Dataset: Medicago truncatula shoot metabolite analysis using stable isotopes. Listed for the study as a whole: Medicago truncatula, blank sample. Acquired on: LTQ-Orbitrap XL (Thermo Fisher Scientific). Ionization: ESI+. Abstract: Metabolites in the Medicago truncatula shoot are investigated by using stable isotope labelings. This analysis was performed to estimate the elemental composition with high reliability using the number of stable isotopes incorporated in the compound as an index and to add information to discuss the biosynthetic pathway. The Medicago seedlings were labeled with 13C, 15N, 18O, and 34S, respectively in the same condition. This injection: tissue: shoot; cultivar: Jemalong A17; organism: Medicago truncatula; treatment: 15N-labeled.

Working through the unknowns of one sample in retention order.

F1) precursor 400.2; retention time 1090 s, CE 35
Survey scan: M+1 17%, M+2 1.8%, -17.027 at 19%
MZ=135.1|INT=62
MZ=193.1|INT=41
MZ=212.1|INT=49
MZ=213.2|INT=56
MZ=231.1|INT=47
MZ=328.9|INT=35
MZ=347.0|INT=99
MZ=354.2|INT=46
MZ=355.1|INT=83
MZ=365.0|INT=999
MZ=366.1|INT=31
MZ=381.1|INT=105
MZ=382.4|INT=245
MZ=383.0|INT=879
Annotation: Ion formula probably C15H30NO11+. The call may need more than this one scan.

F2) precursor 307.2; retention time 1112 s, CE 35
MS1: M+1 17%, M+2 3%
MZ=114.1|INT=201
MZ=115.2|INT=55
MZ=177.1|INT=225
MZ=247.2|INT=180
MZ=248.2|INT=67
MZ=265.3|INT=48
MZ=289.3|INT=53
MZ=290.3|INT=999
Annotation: Ion formula probably C15H23N4O3+. The call may need more than this one scan.

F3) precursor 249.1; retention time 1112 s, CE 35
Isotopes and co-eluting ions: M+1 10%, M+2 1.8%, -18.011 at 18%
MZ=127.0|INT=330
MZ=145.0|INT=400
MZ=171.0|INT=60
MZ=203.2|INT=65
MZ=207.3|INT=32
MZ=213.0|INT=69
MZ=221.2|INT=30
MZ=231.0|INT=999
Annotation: Ion formula probably C9H13O8+. The call may need more than this one scan.

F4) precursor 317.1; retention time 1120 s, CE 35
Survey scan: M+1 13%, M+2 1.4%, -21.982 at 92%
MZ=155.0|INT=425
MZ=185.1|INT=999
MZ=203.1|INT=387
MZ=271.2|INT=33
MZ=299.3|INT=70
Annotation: Ion formula probably C14H21O8+. The call may need more than this one scan.

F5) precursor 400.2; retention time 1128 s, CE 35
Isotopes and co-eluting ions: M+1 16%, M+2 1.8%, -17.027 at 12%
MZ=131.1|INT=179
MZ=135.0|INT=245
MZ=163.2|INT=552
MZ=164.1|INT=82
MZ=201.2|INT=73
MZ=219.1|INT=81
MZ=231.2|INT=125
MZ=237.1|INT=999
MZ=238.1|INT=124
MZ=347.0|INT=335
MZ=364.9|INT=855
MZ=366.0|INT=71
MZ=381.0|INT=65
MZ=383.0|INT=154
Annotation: Ion formula probably C15H30NO11+. The call may need more than this one scan.

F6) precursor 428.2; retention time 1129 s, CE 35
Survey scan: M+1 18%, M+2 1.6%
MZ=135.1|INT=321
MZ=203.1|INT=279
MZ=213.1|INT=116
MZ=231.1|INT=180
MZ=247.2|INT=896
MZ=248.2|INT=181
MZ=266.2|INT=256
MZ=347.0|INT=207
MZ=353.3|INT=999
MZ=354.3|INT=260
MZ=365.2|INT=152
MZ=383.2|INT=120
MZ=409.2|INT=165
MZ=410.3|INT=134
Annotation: Ion formula probably C17H34NO11+. The call may need more than this one scan.

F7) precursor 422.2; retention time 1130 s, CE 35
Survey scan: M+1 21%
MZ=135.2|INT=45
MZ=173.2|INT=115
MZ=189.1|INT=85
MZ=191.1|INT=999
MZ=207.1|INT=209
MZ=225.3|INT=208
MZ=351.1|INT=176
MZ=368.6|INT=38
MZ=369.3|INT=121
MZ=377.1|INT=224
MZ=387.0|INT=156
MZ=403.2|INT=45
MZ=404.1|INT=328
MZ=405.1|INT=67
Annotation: Ion formula probably C19H36NO9+. The call may need more than this one scan.

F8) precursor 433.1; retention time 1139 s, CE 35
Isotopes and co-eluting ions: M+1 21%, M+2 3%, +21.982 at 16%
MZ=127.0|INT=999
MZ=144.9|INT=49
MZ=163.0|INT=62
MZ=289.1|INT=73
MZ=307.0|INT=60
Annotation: Ion formula probably C18H25O12+. The call may need more than this one scan.

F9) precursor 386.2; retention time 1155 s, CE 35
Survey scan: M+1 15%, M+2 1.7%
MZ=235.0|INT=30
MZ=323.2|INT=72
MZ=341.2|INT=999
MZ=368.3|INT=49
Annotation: Ion formula probably C16H36NO9+. The call may need more than this one scan.

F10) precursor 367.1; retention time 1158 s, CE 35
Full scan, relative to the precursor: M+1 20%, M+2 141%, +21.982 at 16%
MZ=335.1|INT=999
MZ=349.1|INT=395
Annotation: Ion formula probably C17H23N2O7+. The call may need more than this one scan.

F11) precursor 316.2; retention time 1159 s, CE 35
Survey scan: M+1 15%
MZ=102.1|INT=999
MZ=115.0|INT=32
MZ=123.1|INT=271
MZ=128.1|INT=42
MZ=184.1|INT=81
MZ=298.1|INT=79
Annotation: Ion formula probably C16H30NO5+. The call may need more than this one scan.

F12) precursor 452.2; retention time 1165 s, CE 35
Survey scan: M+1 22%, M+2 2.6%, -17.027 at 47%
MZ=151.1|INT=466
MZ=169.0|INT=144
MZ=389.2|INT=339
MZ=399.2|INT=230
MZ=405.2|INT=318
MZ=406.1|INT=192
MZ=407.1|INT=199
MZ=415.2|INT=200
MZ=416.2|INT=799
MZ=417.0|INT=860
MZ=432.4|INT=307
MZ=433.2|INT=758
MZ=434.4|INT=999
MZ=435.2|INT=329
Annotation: Ion formula probably C19H34NO11+. The call may need more than this one scan.

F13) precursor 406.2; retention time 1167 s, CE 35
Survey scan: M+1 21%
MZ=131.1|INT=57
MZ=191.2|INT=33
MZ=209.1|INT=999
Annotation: Ion formula probably C18H32NO9+. The call may need more than this one scan. Confidence 0.77.

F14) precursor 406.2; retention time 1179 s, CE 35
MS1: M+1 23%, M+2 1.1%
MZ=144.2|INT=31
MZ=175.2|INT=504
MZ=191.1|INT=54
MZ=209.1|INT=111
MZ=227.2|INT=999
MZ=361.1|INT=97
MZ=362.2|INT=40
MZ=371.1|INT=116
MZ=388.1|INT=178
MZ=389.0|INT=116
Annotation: Ion formula probably C19H36NO8+. The call may need more than this one scan. Confidence 0.83.

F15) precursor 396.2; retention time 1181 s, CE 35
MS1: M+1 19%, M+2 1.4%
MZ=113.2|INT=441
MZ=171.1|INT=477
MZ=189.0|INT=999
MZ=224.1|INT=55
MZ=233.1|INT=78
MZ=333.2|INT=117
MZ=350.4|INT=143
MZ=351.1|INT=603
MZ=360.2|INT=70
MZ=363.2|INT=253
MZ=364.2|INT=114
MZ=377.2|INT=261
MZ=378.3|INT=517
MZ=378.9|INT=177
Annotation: Ion formula probably C16H30NO10+. The call may need more than this one scan.

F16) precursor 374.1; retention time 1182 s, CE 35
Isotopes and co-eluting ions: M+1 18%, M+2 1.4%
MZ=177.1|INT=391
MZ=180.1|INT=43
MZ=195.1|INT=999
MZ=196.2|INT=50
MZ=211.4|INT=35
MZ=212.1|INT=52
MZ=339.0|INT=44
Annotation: Ion formula probably C16H24NO9+. The call may need more than this one scan. Confidence 0.69.
Structure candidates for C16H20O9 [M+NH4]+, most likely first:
0.31 O=C(O)CC(=O)OCC1OC(OCc2ccccc2)C(O)C(O)C1O
0.69 not listed

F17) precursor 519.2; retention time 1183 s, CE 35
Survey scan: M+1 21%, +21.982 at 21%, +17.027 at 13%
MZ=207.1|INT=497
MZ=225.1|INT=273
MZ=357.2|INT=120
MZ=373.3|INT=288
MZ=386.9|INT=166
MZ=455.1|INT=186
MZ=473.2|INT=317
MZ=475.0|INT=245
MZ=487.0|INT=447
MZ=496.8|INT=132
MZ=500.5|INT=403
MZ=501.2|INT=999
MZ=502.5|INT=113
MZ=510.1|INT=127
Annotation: Ion formula probably C24H39O12+. The call may need more than this one scan.

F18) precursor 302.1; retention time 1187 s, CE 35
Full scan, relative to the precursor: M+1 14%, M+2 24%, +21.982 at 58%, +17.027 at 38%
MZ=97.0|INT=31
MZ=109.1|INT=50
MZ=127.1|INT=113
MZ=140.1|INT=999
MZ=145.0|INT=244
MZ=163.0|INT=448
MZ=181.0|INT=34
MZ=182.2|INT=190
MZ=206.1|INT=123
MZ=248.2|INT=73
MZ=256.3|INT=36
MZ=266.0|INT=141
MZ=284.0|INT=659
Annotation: Ion formula probably C13H20NO7+. The call may need more than this one scan.

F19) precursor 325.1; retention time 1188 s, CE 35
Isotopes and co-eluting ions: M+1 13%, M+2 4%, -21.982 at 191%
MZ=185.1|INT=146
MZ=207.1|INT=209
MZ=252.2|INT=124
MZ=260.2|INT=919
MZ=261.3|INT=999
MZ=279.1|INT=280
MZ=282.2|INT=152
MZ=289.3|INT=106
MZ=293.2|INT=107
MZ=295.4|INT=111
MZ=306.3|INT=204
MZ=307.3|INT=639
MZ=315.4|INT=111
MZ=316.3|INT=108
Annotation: Ion formula probably C14H17N2O7+. The call may need more than this one scan.

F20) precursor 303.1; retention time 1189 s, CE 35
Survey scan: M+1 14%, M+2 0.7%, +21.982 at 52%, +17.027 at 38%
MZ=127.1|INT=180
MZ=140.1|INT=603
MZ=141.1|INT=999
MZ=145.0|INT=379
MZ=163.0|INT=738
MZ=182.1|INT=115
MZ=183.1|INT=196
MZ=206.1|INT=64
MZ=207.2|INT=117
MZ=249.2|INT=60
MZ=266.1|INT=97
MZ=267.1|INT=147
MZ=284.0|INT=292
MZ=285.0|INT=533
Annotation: Ion formula probably C15H20NaO5+. The call may need more than this one scan.

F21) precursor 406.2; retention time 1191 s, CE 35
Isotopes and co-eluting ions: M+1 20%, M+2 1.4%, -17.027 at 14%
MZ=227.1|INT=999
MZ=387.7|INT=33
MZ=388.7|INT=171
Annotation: Ion formula probably C18H32NO9+. The call may need more than this one scan. Confidence 0.68.

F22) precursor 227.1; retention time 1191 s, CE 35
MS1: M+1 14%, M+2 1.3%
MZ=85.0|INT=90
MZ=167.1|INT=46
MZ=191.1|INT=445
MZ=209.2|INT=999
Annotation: Ion formula probably C12H19O4+. The call may need more than this one scan.

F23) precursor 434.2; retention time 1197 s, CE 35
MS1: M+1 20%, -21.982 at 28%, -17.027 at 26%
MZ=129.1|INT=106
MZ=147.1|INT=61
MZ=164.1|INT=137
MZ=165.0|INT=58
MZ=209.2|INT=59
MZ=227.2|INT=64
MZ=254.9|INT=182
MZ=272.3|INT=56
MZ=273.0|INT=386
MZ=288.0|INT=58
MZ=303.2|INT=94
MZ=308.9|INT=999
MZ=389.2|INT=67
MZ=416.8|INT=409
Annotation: Ion formula probably C19H32NO10+. The call may need more than this one scan.

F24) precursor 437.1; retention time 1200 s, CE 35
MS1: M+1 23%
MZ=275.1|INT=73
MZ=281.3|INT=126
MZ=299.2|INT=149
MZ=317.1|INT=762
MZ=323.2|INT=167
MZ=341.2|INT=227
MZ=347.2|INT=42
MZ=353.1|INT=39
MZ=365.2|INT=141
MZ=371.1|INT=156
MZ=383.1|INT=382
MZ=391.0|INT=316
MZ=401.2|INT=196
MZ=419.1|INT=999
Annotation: Ion formula probably C21H25O10+. The call may need more than this one scan.

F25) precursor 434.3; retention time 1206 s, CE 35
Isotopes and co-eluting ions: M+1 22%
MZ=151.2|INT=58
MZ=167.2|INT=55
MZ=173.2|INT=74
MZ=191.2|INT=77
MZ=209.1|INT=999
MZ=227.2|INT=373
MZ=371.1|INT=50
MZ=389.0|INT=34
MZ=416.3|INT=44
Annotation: Ion formula probably C21H40NO8+. The call may need more than this one scan. Confidence 0.80.

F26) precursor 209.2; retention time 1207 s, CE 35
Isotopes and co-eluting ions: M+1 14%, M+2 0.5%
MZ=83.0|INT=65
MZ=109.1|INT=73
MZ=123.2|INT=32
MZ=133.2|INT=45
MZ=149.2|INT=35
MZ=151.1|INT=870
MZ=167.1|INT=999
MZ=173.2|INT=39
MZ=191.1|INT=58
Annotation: Ion formula probably C13H21O2+. The call may need more than this one scan.

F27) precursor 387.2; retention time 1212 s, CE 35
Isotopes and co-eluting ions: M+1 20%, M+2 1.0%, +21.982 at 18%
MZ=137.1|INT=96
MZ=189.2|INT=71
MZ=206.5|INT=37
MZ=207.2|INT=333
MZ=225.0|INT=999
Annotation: Ion formula probably C19H31O8+. The call may need more than this one scan.

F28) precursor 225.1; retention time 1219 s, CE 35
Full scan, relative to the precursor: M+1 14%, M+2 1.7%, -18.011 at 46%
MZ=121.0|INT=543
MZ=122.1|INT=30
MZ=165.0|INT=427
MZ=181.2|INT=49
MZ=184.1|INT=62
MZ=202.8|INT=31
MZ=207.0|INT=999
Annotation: Ion formula probably C13H21O3+. The call may need more than this one scan.

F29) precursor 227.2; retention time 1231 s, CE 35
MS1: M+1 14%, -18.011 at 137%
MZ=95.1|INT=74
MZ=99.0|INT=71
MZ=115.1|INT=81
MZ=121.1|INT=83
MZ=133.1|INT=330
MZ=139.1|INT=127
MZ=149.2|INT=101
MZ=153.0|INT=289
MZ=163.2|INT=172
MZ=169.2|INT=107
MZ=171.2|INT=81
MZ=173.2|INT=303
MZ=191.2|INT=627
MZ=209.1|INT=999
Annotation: Ion formula probably C13H23O3+. The call may need more than this one scan.
